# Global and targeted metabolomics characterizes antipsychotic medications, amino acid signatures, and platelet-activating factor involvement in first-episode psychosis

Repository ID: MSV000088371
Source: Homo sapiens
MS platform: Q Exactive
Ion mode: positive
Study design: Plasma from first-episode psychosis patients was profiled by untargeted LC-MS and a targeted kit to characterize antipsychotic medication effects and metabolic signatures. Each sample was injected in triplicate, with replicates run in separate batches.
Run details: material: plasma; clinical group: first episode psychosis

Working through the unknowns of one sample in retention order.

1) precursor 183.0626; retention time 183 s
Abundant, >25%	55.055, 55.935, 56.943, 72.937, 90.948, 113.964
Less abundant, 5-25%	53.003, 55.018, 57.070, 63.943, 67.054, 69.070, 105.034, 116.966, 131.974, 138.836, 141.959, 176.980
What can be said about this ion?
Ion formula C7H12NaO4+; adduct and structure open. Much of the strong signal is not assigned to this ion.

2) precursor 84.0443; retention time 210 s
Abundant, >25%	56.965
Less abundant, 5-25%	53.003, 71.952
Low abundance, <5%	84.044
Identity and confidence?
Ion formula C4H6NO+; adduct and structure open. Possibly formed in the source. Much of the strong signal is not assigned to this ion.

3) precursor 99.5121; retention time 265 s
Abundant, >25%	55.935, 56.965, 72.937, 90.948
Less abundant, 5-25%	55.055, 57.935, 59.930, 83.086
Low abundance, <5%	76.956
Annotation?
No confident formula. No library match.

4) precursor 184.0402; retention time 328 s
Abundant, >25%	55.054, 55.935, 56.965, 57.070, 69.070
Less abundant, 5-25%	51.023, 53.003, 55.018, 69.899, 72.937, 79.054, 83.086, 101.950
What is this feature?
Low-mass fragments fit 51.023 C4H3+. No confident formula. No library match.

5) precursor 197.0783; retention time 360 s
Abundant, >25%	55.054 [C4H7+ loss of C4H7NaO4], 67.054 [C5H7+ loss of C3H7NaO4], 69.070 [C5H9+ loss of C3H5NaO4], 81.070 [C6H9+ loss of C2H5NaO4], 95.085 [C7H11+ loss of CH3NaO4]
Less abundant, 5-25%	53.003 [C3HO+ loss of C5H13NaO3], 55.018 [C3H3O+ loss of C5H11NaO3], 56.050, 56.058, 57.070 [C4H9+ loss of C4H5NaO4], 70.065, 79.054 [C6H7+ loss of C2H7NaO4], 83.085 [C6H11+ loss of C2H3NaO4], 84.044, 93.070 [C7H9+ loss of CH5NaO4], 109.101
Low abundance, <5%	68.058
Annotation?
Ion formula probably C8H14NaO4+.
Candidates for C8H14O4 [M+Na]+, with the chance of each: Suberic acid, O=C(O)CCCCCCC(=O)O: 0.20; other: 0.80

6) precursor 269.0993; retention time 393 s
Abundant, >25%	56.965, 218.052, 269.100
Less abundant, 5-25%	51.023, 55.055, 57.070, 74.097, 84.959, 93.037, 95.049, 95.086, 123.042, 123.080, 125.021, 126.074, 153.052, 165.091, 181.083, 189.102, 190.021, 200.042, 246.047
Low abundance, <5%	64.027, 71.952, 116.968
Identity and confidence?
Low-mass fragments fit 123.080 C8H11O+, 95.086 C7H11+, 95.049 C6H7O+, 74.097 C4H12N+, 57.070 C4H9+, 55.055 C4H7+, 51.023 C4H3+. No confident formula. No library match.

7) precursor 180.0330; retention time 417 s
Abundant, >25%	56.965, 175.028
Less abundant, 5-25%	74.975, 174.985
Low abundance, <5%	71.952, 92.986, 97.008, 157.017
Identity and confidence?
Probably not a sample metabolite as such: calcium adduct ion, CaC7H10NO2+.

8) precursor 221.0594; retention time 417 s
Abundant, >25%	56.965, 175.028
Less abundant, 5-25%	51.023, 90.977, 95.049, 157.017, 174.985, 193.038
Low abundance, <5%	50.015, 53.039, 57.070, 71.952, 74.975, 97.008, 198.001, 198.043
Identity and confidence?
Low-mass fragments fit 95.049 C6H7O+, 51.023 C4H3+. No confident formula. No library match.

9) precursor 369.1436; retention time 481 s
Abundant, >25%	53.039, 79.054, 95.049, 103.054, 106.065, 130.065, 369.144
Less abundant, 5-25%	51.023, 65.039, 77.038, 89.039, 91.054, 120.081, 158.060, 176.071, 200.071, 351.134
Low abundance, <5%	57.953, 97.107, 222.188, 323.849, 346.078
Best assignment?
Formula candidates: C20H21N2O5+ (89% of fragment height). If right, neutral C20H20N2O5, [M+H]+. If C20H21N2O5+: assigned ions: 351.134 C20H19N2O4+, 200.071 C12H10NO2+, 176.071 C10H10NO2+, 158.060 C10H8NO+, 130.065 C9H8N+, 120.081 C8H10N+, 106.065 C7H8N+, 103.054 C8H7+, 95.049 C6H7O+, 91.054 C7H7+, 89.039 C7H5+, 79.054 C6H7+, 77.038 C6H5+, 65.039 C5H5+, 53.039 C4H5+, 51.023 C4H3+. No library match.

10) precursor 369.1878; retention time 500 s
Abundant, >25%	123.042 [C5H8NaO2+], 369.188 [C17H30NaO7+ (precursor)]
Less abundant, 5-25%	53.039 [C4H5+], 55.055 [C4H7+], 67.054 [C5H7+], 91.922, 95.086 [C7H11+], 161.133 [C12H17+], 181.084 [C8H14NaO3+ loss of C9H16O4], 183.063 [C7H12NaO4+ loss of C10H18O3], 237.110 [C11H18NaO4+ loss of C6H12O3], 253.194, 271.206
Low abundance, <5%	56.965, 61.037, 62.085, 65.038 [C5H5+], 79.054 [C6H7+], 81.070 [C6H9+], 91.054 [C7H7+], 97.114, 107.086 [C8H11+], 109.101 [C8H13+], 124.045, 147.117 [C11H15+], 179.102, 213.164 [C16H21+ loss of CH9NaO7], 281.724
Which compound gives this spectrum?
Ion C17H30NaO7+, likely [M+Na]+ of C17H30O7; structure open. A better scan would help confirm this.

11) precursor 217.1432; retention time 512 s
Abundant, >25%	50.015 [C4H2+•], 51.023 [C4H3+ loss of C7H18O4], 53.039 [C4H5+ loss of C7H16O4], 95.049 [C6H7O+ loss of C5H14O3], 142.996, 160.022
Less abundant, 5-25%	52.027, 54.042, 57.070 [C4H9+ loss of C7H12O4], 77.038 [C6H5+ loss of C5H16O4], 96.053, 105.045, 143.005
Low abundance, <5%	143.999
Annotation?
Ion C11H21O4+, likely [M+H]+ of C11H20O4; structure open.

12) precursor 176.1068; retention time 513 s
Abundant, >25%	55.935, 56.965, 57.070 [C4H9+ loss of C7H5NO], 65.039 [C5H5+ loss of C6H9NO], 92.049 [C6H6N+ loss of C5H8O], 120.044 [C7H6NO+ loss of C4H8]
Less abundant, 5-25%	50.016, 51.023 [C4H3+ loss of C7H11NO], 53.003 [C3HO+ loss of C8H13N], 57.050, 147.926
Annotation?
Ion C11H14NO+, likely [M+H]+ of C11H13NO; structure open.

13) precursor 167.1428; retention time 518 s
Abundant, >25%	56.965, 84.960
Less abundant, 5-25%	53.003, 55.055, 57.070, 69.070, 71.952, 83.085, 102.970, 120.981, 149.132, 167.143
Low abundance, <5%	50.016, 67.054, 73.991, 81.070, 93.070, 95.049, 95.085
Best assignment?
Ion formula C11H19O+; adduct and structure open. This ion alone may not settle the call. Much of the strong signal is not assigned to this ion.

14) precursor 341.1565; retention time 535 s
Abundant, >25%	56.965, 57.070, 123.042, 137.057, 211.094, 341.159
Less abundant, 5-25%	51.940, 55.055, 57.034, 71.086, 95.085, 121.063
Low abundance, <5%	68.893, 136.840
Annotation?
Low-mass fragments fit 95.085 C7H11+, 71.086 C5H11+, 57.070 C4H9+, 57.034 C3H5O+, 55.055 C4H7+. No confident formula. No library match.

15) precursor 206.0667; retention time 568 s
Abundant, >25%	59.990 [CH2NS+ loss of C7H14OS], 88.021 [C3H6NS+ loss of C5H10OS], 116.053 [C5H10NS+ loss of C3H6OS]
Less abundant, 5-25%	55.935, 56.965, 91.054 [C7H7+ loss of CH9NOS2], 147.080, 206.066 [C8H16NOS2+ (precursor)]
Low abundance, <5%	51.023, 56.050, 57.070, 57.935, 72.937, 75.029, 115.964, 121.835, 131.974, 191.144
Which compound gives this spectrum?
Ion formula probably C8H16NOS2+. The call may need more than this one scan.
Candidates for C8H15NOS2 [M+H]+, with the chance of each: oxiran-2-ylmethyl N,N-diethylcarbamodithioate, CCN(CC)C(=S)SCC1CO1: 0.12; 2-oxopropyl N,N-diethylcarbamodithioate, CCN(CC)C(=S)SCC(C)=O: 0.06; other: 0.82

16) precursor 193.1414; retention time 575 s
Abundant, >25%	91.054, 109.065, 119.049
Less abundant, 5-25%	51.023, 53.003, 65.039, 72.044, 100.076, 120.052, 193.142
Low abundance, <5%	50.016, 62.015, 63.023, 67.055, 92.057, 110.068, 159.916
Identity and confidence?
Ion formula C12H18NO+; adduct and structure open. Class: Benzene and substituted derivatives. The selected precursor is its M+1 isotope peak.

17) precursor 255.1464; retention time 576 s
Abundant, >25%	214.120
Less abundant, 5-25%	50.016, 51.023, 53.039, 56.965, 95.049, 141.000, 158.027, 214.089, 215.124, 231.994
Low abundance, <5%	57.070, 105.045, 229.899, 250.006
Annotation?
Low-mass fragments fit 95.049 C6H7O+, 53.039 C4H5+, 51.023 C4H3+. No confident formula. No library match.

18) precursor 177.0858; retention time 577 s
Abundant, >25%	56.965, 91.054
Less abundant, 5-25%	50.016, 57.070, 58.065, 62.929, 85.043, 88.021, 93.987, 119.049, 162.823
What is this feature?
Low-mass fragments fit 58.065 C3H8N+. No confident formula. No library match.

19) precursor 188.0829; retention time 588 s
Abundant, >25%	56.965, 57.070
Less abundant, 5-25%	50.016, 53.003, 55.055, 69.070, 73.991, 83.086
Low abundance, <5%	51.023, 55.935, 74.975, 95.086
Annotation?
Probably not a sample metabolite as such: calcium adduct ion, CaC6H16N2O2+.
